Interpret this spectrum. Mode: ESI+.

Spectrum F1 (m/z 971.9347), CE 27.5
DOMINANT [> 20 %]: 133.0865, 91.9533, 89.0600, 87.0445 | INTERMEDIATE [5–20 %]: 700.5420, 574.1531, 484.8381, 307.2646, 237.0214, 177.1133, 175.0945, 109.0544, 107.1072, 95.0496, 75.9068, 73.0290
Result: Fragments with one fitting formula: 89.0600 C4H9O2+, 87.0445 C4H7O2+, 73.0290 C3H5O2+. Possible markers: 89.0600 (polyethylene glycol unit). tR 2.6 min.

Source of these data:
Organism: Mus musculus
MS platform: Thermo Q Exactive Orbitrap
Sample metadata: material: blood plasma; medium: control diet; treatment: dimethyl fumarate; diet: ctrl
Study: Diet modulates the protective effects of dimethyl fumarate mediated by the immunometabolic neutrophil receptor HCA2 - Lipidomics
